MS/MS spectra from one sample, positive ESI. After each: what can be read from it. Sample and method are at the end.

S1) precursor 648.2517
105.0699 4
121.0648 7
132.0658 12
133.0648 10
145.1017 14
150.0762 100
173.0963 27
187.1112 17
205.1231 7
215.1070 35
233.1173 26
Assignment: Tentative formulas, best first: C28H42NO16+ 0.68. If right, neutral C28H38O16, [M+NH4]+. Assuming C28H42NO16+: main product ions: 233.1173 C14H17O3+, 215.1070 C14H15O2+, 205.1231 C13H17O2+, 187.1112 C13H15O+, 173.0963 C12H13O+, 150.0762 C5H12NO4+, 145.1017 C11H13+, 133.0648 C9H9O+, 121.0648 C8H9O+, 105.0699 C8H9+. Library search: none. tR 2.9 min.

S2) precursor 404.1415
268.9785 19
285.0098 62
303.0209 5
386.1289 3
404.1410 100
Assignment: Likely siloxane background ion. tR 2.9 min.

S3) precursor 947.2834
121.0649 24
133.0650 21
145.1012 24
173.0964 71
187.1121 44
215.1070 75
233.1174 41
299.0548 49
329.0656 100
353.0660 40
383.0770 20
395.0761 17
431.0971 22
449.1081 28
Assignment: Fragments with one fitting formula: 145.1012 C11H13+, 121.0649 C8H9O+. No formula scored well. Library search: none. tR 3.0 min.

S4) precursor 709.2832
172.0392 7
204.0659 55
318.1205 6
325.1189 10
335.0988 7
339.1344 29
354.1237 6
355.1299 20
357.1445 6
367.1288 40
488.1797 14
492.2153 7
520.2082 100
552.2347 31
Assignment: No formula scored well. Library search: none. tR 3.0 min.

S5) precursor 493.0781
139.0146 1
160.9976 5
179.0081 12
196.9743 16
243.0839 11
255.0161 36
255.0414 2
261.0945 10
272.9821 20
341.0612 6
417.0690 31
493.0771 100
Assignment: Tentative formulas, best first: C23H19ClN2NaO7+ 0.09. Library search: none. tR 3.0 min.

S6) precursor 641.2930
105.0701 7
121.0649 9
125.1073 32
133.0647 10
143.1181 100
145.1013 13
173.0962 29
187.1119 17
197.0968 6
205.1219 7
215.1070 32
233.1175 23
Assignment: Fragments with one fitting formula: 145.1013 C11H13+, 143.1181 C7H15N2O+, 125.1073 C7H13N2+, 121.0649 C8H9O+, 105.0701 C8H9+. Tentative formulas, best first: C30H45N2O13+ 0.37. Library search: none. tR 3.0 min.

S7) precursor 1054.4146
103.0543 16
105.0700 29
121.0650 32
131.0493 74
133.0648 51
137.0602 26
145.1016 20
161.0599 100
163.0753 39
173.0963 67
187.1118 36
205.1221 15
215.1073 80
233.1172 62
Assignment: Fragments with one fitting formula: 145.1016 C11H13+, 137.0602 C8H9O2+, 121.0650 C8H9O+, 105.0700 C8H9+, 103.0543 C8H7+. No formula scored well. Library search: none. tR 3.0 min.

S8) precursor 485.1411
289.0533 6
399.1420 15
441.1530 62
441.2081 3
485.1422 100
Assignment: Ion C23H26NaO10+, likely [M+Na]+ of C23H26O10; structure open. tR 3.1 min.
Assigned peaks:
  289.0533 = C9H14NaO9+ (loss of C14H12O)
  399.1420 = C20H24NaO7+ (loss of C3H2O3)
  441.1530 = C22H26NaO8+ (loss of CO2)
  485.1422 = precursor

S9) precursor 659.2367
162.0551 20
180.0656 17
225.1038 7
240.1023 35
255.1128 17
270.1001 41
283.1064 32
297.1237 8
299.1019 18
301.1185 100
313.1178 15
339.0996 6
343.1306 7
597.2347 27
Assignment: Tentative composition C34H35N4O10+. tR 3.1 min.
Assigned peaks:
  162.0551 = C9H8NO2+
  180.0656 = C9H10NO3+
  240.1023 = C15H14NO2+
  255.1128 = C15H15N2O2+
  270.1001 = C15H14N2O3+•
  283.1064 = C13H17NO6+•
  297.1237 = C17H17N2O3+
  299.1019 = C16H15N2O4+
  301.1185 = C16H17N2O4+
  313.1178 = C17H17N2O4+
  597.2347 = C33H33N4O7+ (loss of CH2O3)

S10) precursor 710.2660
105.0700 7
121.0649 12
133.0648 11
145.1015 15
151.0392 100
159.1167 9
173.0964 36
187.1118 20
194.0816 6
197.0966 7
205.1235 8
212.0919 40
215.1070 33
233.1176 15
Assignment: Tentative composition C33H44NO16+. tR 3.1 min.
Assigned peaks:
  105.0700 = C8H9+
  121.0649 = C8H9O+
  133.0648 = C9H9O+
  145.1015 = C11H13+
  151.0392 = C8H7O3+
  159.1167 = C12H15+
  173.0964 = C12H13O+
  187.1118 = C13H15O+
  194.0816 = C10H12NO3+
  197.0966 = C14H13O+
  212.0919 = C10H14NO4+
  215.1070 = C14H15O2+
  233.1176 = C14H17O3+

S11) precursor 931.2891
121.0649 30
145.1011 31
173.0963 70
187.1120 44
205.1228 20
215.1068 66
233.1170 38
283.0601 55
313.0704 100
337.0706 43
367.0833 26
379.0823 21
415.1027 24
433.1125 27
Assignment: Fragments with one fitting formula: 145.1011 C11H13+, 121.0649 C8H9O+. No formula scored well. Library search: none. tR 3.1 min.

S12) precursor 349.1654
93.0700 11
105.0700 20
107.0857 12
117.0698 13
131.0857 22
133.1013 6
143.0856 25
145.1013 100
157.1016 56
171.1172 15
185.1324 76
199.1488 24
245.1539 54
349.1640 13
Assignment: Tentative composition C19H25O6+. tR 3.1 min.
Assigned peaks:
  93.0700 = C7H9+
  105.0700 = C8H9+
  107.0857 = C8H11+
  117.0698 = C9H9+
  131.0857 = C10H11+
  133.1013 = C10H13+
  143.0856 = C11H11+
  145.1013 = C11H13+
  157.1016 = C12H13+ (loss of C7H12O6)
  171.1172 = C13H15+ (loss of C6H10O6)
  185.1324 = C14H17+ (loss of C5H8O6)
  199.1488 = C15H19+ (loss of C4H6O6)
  245.1539 = C16H21O2+ (loss of C3H4O4)
  349.1640 = precursor

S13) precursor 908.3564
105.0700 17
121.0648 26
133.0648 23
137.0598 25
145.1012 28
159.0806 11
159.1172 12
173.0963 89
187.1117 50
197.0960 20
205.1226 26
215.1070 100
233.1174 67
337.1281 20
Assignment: Fragments with one fitting formula: 159.1172 C12H15+, 145.1012 C11H13+, 121.0648 C8H9O+, 105.0700 C8H9+. No formula scored well. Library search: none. tR 3.2 min.

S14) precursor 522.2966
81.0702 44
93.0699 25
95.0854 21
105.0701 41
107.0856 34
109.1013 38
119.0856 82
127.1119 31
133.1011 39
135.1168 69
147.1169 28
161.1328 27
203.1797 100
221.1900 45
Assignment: Fragments with one fitting formula: 161.1328 C12H17+, 147.1169 C11H15+, 135.1168 C10H15+, 133.1011 C10H13+, 127.1119 C8H15O+, 119.0856 C9H11+, 109.1013 C8H13+, 107.0856 C8H11+, 105.0701 C8H9+, 95.0854 C7H11+, 93.0699 C7H9+, 81.0702 C6H9+. Tentative formulas, best first: C30H40N3O5+ 0.44. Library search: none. tR 3.2 min.

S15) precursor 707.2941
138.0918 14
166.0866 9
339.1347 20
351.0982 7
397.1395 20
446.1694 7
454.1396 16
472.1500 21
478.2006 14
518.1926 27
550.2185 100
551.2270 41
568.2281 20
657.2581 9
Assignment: Ion C36H43N4O11+, likely [M+H]+ of C36H42N4O11; structure open. tR 3.2 min.
Assigned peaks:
  138.0918 = C8H12NO+
  166.0866 = C9H12NO2+
  339.1347 = C19H19N2O4+
  351.0982 = C19H15N2O5+
  397.1395 = C21H21N2O6+
  454.1396 = C26H20N3O5+
  472.1500 = C26H22N3O6+
  478.2006 = C31H28NO4+
  518.1926 = C28H28N3O7+ (loss of C8H15NO4)
  550.2185 = C29H32N3O8+ (loss of C7H11NO3)
  551.2270 = C31H35O9+ (loss of C5H8N4O2)
  568.2281 = C29H34N3O9+ (loss of C7H9NO2)
  657.2581 = C35H37N4O9+ (loss of CH6O2)

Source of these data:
Source: Cucumis melo
Acquired on: Q Exactive
Study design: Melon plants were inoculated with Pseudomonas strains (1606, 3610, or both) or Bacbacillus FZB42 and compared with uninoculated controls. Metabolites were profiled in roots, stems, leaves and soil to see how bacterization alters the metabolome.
Treatment: uninoculated control
Material: leaf 2
Project: bacterized plants
